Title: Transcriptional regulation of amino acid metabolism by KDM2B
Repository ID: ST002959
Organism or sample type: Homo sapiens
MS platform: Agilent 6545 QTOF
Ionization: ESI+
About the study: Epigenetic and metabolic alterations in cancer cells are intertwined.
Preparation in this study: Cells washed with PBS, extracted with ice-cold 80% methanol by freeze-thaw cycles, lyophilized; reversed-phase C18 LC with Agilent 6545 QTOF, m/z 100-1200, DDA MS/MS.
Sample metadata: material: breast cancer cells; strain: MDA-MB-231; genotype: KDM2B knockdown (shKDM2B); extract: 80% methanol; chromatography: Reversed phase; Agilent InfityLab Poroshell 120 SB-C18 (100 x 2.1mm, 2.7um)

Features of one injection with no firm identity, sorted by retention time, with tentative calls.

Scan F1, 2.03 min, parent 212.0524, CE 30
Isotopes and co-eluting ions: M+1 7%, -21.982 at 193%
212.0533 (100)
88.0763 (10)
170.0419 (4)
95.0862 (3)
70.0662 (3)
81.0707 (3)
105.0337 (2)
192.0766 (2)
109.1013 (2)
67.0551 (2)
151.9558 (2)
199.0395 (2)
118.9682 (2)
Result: [M+Na]+ of C7H11NO5; a weak lead is N-acetyl-dl-glutamic acid, CC(=O)NC(CCC(=O)O)C(=O)O or something close to it. Class: Carboxylic acids and derivatives. This scan alone may not settle the call.
Annotated peaks: 67.0551: C5H7+; 70.0662: C4H8N+; 81.0707: C6H9+; 88.0763: C4H10NO+; 105.0337: C7H5O+; 212.0533: C7H11NNaO5+ (precursor)
Possible structures for C7H11NO5 [M+Na]+ (probability): 48% N-acetyl-dl-glutamic acid, CC(=O)NC(CCC(=O)O)C(=O)O; 52% other

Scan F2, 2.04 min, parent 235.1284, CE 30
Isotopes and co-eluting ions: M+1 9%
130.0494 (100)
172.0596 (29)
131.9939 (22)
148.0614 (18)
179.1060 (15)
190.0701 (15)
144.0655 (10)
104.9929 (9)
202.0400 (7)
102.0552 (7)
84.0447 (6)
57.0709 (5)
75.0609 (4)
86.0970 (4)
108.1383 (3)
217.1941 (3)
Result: Ion formula probably C9H19N2O5+. This ion alone may not settle the call.
Annotated peaks: 57.0709: C4H9+; 84.0447: C4H6NO+; 102.0552: C4H8NO2+; 130.0494: C5H8NO3+; 144.0655: C6H10NO3+ (loss of C3H9NO2); 148.0614: C5H10NO4+ (loss of C4H9NO)

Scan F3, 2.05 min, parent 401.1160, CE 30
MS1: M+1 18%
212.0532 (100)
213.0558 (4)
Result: Ion formula probably C14H22N2NaO10+. Class: Carboxylic acids and derivatives.
Annotated peaks: 212.0532: C7H11NNaO5+

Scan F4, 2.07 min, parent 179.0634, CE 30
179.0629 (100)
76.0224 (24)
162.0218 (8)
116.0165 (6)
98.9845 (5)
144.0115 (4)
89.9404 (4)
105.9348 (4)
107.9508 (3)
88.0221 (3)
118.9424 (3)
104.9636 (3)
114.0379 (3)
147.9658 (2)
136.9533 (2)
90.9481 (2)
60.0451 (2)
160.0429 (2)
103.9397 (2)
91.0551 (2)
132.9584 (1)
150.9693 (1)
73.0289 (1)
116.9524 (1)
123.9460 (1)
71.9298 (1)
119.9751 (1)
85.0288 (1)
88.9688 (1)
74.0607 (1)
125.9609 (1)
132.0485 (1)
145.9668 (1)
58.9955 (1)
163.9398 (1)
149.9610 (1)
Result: Reads as inorganic or metal-containing ion. This scan alone may not settle the call.

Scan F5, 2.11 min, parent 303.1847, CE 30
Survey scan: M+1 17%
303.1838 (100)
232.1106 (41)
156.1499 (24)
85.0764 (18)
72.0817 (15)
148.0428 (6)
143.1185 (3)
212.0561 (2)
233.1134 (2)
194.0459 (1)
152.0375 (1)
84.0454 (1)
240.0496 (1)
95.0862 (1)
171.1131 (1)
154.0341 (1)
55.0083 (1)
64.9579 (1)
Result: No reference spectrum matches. Formula: undetermined. Low-mass fragments fit 156.1499 C8H18N3+, 143.1185 C7H15N2O+, 85.0764 C4H9N2+.

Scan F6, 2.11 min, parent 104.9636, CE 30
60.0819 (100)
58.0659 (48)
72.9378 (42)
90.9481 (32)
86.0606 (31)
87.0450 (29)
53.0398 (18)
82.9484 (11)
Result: Probably not a sample metabolite as such: iron adduct ion, FeCH5O2+.

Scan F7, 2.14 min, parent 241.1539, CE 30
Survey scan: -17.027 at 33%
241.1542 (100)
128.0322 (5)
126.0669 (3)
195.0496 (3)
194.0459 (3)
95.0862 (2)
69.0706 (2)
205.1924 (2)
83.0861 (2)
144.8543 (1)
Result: The ion is C12H21N2O3+. This scan alone may not settle the call.

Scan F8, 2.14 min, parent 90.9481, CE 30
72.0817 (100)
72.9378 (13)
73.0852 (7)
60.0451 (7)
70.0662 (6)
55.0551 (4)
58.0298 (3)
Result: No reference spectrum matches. Formula: undetermined. Losses from the precursor: H2O to 72.9378.

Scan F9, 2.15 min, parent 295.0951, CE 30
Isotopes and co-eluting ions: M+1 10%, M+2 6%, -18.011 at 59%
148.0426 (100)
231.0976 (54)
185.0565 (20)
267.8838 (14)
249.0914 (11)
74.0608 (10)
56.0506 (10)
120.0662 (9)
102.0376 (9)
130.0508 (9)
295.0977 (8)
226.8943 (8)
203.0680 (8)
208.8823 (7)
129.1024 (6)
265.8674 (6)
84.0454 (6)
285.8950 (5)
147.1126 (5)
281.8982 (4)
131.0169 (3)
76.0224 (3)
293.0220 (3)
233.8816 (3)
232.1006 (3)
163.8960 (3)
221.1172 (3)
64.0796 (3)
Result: Likely formula C10H18N2O6S ([M+H]+, ion C10H19N2O6S+). Class: Carboxylic acids and derivatives.
Annotated peaks: 56.0506: C3H6N+; 74.0608: C3H8NO+; 84.0454: C4H6NO+; 102.0376: C4H8NS+; 120.0662: C4H10NO3+; 129.1024: C6H13N2O+; 130.0508: C5H8NO3+; 147.1126: C6H15N2O2+; 148.0426: C5H10NO2S+; 185.0565: C7H9N2O4+; 203.0680: C7H11N2O5+ (loss of C3H8OS); 231.0976: C9H15N2O5+ (loss of CH4OS); 249.0914: C9H17N2O4S+ (loss of CH2O2); 295.0977: C10H19N2O6S+ (precursor)

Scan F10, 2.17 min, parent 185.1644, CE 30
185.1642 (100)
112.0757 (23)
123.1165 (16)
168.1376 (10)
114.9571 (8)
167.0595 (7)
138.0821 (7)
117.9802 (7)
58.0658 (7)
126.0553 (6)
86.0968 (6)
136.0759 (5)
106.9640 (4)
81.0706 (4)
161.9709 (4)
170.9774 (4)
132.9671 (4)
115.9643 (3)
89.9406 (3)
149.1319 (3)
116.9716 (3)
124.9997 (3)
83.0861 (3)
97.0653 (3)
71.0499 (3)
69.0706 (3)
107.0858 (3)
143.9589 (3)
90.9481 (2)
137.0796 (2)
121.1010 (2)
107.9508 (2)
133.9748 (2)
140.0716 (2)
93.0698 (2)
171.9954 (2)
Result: Ion formula probably C10H21N2O+. This spectrum alone may not be enough to confirm it.

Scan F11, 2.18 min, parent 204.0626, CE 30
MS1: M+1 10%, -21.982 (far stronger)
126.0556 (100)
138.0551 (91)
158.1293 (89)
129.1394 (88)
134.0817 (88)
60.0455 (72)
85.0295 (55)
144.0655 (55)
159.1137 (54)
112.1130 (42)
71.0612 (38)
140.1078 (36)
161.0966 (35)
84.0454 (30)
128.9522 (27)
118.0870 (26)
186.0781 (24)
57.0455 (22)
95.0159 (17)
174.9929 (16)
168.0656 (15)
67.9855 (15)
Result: The ion is C9H11NNaO3+. This ion alone may not settle the call.

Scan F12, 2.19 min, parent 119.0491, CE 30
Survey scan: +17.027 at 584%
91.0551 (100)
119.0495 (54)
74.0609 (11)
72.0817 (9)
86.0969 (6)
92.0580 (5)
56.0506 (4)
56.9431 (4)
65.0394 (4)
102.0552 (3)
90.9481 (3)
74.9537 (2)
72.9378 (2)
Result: Ion formula probably C8H7O+.
Annotated peaks: 91.0551: C7H7+ (loss of CO); 119.0495: C8H7O+ (precursor)
Possible structures for C8H8O2 [M+H-H2O]+ (probability): 30% Phenylacetic acid, O=C(O)Cc1ccccc1; 70% other

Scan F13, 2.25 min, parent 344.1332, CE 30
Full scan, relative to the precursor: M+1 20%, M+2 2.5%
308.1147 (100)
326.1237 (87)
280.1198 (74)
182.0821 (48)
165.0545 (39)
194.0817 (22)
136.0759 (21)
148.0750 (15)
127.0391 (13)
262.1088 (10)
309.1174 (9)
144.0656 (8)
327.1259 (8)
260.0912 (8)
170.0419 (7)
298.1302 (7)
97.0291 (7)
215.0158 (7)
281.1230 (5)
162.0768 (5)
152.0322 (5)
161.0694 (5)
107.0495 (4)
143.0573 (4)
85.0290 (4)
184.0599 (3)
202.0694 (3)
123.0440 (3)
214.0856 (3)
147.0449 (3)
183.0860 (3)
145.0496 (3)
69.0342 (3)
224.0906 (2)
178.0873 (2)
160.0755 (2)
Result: Likely N-Fructosyl tyrosine, O=C(O)C(Cc1ccc(O)cc1)NCC1(O)OC(CO)C(O)C1O or a close isomer (C15H21NO8, [M+H]+). Class: Carboxylic acids and derivatives.
Annotated peaks: 97.0291: C5H5O2+; 107.0495: C7H7O+; 127.0391: C6H7O3+; 136.0759: C8H10NO+; 144.0656: C6H10NO3+; 162.0768: C6H12NO4+; 165.0545: C9H9O3+; 182.0821: C9H12NO3+; 194.0817: C10H12NO3+; 262.1088: C14H16NO4+ (loss of CH6O4); 280.1198: C14H18NO5+ (loss of CH2O2 + H2O); 298.1302: C14H20NO6+ (loss of CH2O2); 308.1147: C15H18NO6+ (loss of 2 H2O); 326.1237: C15H20NO7+ (loss of H2O)
Possible structures for C15H21NO8 [M+H]+ (probability): 15% N-(1-deoxy-fructopyranos-1-yl)-tyrosine betaine, O=C(O)C(Cc1ccc(O)cc1)NCC1(O)OCC(O)C(O)C1O; 11% N-Fructosyl tyrosine, O=C(O)C(Cc1ccc(O)cc1)NCC1(O)OC(CO)C(O)C1O; 3% O=C(O)C(Cc1ccc(O)cc1)NCC(=O)C(O)C(O)C(O)CO; 71% other

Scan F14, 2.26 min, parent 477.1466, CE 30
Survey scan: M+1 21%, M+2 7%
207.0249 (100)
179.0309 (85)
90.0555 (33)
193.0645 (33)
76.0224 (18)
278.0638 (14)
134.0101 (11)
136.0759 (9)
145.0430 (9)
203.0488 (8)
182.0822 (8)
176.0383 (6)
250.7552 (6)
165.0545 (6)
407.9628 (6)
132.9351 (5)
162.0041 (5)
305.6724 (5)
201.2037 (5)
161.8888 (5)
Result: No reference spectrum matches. Ranked ion formulas (unconfirmed): C18H29N4O7S2+ (77% of fragment height). Low-mass fragments fit 136.0759 C8H10NO+, 90.0555 C3H8NO2+.

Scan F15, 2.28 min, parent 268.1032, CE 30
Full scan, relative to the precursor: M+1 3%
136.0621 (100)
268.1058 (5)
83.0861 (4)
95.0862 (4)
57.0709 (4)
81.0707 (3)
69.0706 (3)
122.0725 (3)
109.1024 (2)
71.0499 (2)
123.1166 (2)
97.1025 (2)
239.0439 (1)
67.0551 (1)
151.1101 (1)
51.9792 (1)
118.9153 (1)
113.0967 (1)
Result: Likely Adenosine, Nc1ncnc2c1ncn2C1OC(CO)C(O)C1O or a close isomer (C10H13N5O4, [M+H]+). Class: Purine nucleosides.
Annotated peaks: 136.0621: C5H6N5+; 268.1058: C10H14N5O4+ (precursor)
Possible structures for C10H13N5O4 [M+H]+ (probability): 40% Adenosine, Nc1ncnc2c1ncn2C1OC(CO)C(O)C1O; 60% other

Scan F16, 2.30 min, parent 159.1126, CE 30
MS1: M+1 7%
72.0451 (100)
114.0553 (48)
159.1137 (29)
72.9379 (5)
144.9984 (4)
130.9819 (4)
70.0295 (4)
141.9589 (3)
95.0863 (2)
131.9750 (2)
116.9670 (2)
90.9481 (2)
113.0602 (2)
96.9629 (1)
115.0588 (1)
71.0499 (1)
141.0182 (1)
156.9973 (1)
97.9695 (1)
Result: [M+H]+ of C7H14N2O2; a weak lead is N,N-dimethylmorpholine-4-carboxamide, CN(C)C(=O)N1CCOCC1 or something close to it.
Annotated peaks: 72.0451: C3H6NO+ (loss of C4H9NO); 114.0553: C5H8NO2+ (loss of C2H7N); 159.1137: C7H15N2O2+ (precursor)
Possible structures for C7H14N2O2 [M+H]+ (probability): 40% N,N-dimethylmorpholine-4-carboxamide, CN(C)C(=O)N1CCOCC1; 60% other
